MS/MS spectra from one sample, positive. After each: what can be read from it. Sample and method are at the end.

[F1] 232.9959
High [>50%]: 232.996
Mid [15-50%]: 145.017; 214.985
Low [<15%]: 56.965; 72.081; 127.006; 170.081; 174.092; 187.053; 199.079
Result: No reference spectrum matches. No confident formula. Losses from the precursor: H2O to 214.985, C6H8O6 to 56.965. RT = 258 s

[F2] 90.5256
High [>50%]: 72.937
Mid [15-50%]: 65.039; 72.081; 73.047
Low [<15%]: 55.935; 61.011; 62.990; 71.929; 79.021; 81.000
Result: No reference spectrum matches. No confident formula. RT = 258 s

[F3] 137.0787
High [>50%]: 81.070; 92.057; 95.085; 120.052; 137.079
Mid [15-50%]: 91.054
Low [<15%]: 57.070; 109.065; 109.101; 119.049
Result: The ion is C8H10NO+. What was isolated is the M+1 isotope of that ion. RT = 259 s

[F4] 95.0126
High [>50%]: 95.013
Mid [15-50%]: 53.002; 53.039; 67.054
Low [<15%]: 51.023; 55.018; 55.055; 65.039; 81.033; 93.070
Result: Tentative composition C5H3O2+. RT = 259 s

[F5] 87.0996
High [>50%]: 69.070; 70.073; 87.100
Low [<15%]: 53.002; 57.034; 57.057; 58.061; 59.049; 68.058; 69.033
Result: The ion is C5H12N+. What was isolated is the M+1 isotope of that ion. Estimated probability 0.98. RT = 259 s

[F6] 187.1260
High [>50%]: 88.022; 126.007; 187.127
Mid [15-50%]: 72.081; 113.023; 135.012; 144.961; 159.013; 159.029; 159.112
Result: Tentative composition C9H19N2S+. This scan alone may not settle the call. Much of the strong signal is not assigned to this ion. RT = 259 s

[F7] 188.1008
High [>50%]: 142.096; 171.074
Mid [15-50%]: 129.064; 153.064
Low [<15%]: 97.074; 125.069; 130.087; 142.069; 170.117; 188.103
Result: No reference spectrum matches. No confident formula. Losses from the precursor: NH3 to 171.074, H2O + NH3 to 153.064, CH2O2 to 142.096. RT = 260 s

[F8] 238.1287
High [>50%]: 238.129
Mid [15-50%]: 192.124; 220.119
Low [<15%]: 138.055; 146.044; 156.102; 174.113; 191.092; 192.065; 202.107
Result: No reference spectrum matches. No confident formula. Losses from the precursor: H2O to 220.119, 2 H2O to 202.107, CH2O2 to 192.124. Small ions: 174.113 C8H16NO3+. RT = 261 s

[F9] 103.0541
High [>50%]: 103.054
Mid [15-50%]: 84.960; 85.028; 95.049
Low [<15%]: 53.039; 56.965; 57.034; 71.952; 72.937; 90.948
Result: The ion is C8H7+. Another ion of the same compound would help confirm this. RT = 261 s

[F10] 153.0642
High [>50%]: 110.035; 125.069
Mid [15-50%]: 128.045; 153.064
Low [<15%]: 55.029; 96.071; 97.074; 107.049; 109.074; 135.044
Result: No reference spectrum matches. No confident formula. Losses from the precursor: CO to 125.069. Small ions: 110.035 C4H4N3O+. RT = 262 s

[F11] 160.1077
High [>50%]: 160.108 [precursor]
Mid [15-50%]: 100.076 [C5H10NO+]; 101.060 [C5H9O2+]; 113.964
Low [<15%]: 55.054 [C4H7+]; 60.056; 72.937; 90.948; 118.086 [C5H12NO2+]; 131.974
Result: Ion C6H14N3O2+, likely [M+H]+ of C6H13N3O2; structure open. This scan alone may not settle the call. Estimated probability 0.87. RT = 262 s.
Structure candidates for C6H13N3O2 [M+H]+, most likely first: delta-guanidinovaleric acid, N=C(N)NCCCCC(=O)O: 0.40 | other: 0.60

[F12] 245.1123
High [>50%]: 84.081 [C5H10N+]; 116.070 [C5H10NO2+]; 199.143; 227.102 [C10H15N2O4+]
Mid [15-50%]: 130.086 [C6H12NO2+]; 140.107 [C8H14NO+]; 182.117; 203.138; 209.092 [C10H13N2O3+]; 245.114 [precursor]
Result: Tentatively Glu-Pro, NC(CCC(=O)O)C(=O)N1CCCC1C(=O)O or a related isomer (C10H16N2O5, [M+H]+). Class: Carboxylic acids and derivatives. Estimated probability 0.50. RT = 263 s.
Structure candidates for C10H16N2O5 [M+H]+, most likely first: Glu-Pro, NC(CCC(=O)O)C(=O)N1CCCC1C(=O)O: 0.39 | other: 0.61

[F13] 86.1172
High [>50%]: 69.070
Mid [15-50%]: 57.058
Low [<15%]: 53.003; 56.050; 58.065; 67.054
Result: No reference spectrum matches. No confident formula. RT = 264 s

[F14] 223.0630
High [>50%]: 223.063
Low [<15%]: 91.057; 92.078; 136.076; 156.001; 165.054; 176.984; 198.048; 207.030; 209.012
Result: Reads as siloxane background ion. This scan alone may not settle the call. Estimated probability 0.93. RT = 264 s

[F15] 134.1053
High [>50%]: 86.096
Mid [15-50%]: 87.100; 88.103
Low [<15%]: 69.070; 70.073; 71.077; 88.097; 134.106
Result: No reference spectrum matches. No confident formula. Small ions: 86.096 C5H12N+, 69.070 C5H9+. RT = 264 s

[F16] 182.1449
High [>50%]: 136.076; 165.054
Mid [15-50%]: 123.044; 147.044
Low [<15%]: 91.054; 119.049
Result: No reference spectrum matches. No confident formula. RT = 265 s

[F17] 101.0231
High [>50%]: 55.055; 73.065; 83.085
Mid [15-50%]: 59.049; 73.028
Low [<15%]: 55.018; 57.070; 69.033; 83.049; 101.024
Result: Tentative composition C4H5O3+. Much of the strong signal is not assigned to this ion. RT = 265 s

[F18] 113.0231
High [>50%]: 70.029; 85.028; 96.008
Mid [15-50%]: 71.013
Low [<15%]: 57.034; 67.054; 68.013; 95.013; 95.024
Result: The ion is C5H5O3+. This scan alone may not settle the call. RT = 266 s

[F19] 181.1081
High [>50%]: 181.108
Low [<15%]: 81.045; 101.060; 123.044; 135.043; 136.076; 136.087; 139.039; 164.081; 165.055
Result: Ion C8H13N4O+, likely [M+H]+ of C8H12N4O; structure open. RT = 266 s

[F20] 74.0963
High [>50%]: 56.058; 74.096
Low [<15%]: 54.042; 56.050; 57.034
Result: The ion is C4H12N+. RT = 266 s

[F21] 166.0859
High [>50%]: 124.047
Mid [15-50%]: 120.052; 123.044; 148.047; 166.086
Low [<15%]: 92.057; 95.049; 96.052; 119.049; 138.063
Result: The ion is C9H12NO2+. Much of the strong signal is not assigned to this ion. RT = 267 s

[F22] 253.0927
High [>50%]: 137.046 [C5H5N4O+]; 253.093 [precursor]
Low [<15%]: 69.034
Result: Tentatively Deoxyinosine, O=c1[nH]cnc2c1ncn2C1CC(O)C(CO)O1 or a related isomer (C10H12N4O4, [M+H]+). Estimated probability 0.53. RT = 268 s.
Structure candidates for C10H12N4O4 [M+H]+, most likely first: Deoxyinosine, O=c1[nH]cnc2c1ncn2C1CC(O)C(CO)O1: 0.18 | O=c1[nH]cnc2c1ncn2C1COC(CO)C1O: 0.03 | other: 0.79

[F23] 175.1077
High [>50%]: 72.081 [C4H10N+]; 118.086 [C5H12NO2+]; 129.102 [C6H13N2O+]
Low [<15%]: 157.097; 175.107 [precursor]
Result: Likely Gly-Val, CC(C)C(NC(=O)CN)C(=O)O or a close isomer (C7H14N2O3, [M+H]+). Class: Carboxylic acids and derivatives. Estimated probability 0.80. RT = 269 s.
Structure candidates for C7H14N2O3 [M+H]+, most likely first: Gly-Val, CC(C)C(NC(=O)CN)C(=O)O: 0.80 | other: 0.20

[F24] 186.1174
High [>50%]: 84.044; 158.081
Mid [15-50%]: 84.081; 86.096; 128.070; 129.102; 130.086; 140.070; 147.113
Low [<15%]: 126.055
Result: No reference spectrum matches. No confident formula. RT = 269 s

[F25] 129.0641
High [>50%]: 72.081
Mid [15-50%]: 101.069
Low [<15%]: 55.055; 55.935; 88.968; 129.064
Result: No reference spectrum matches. No confident formula. Losses from the precursor: CO to 101.069. RT = 272 s

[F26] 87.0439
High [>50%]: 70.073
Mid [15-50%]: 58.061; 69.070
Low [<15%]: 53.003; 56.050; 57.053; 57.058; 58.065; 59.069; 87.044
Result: Tentative composition C4H7O2+. May be an in-source fragment. Much of the strong signal is not assigned to this ion. RT = 273 s

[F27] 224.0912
High [>50%]: 224.091 [precursor]
Mid [15-50%]: 209.068 [C10H11NO4+•]
Low [<15%]: 116.966; 124.039 [C6H6NO2+]; 139.982; 156.997; 164.070 [C9H10NO2+]; 178.086 [C10H12NO2+]; 199.044; 201.060
Result: Tentative composition C11H14NO4+. Estimated probability 0.58. RT = 273 s

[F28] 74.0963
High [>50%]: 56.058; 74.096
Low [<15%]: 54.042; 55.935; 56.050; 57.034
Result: The ion is C4H12N+. RT = 274 s

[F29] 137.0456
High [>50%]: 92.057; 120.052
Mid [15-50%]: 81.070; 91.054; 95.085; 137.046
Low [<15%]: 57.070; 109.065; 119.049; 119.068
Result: Ion C5H5N4O+, likely [M+H]+ of C5H4N4O; structure open. Much of the strong signal is not assigned to this ion. RT = 274 s

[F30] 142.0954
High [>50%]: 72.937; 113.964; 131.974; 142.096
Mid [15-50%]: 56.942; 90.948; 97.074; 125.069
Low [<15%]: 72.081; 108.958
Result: Reads as inorganic or metal-containing ion. Estimated probability 0.80. RT = 275 s

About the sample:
Source: Homo sapiens
Preparation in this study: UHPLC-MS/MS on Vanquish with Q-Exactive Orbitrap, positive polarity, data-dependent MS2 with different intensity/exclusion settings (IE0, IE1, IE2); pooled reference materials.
Material: stool
Extract: wet
Treatment: omnivore diet
Method: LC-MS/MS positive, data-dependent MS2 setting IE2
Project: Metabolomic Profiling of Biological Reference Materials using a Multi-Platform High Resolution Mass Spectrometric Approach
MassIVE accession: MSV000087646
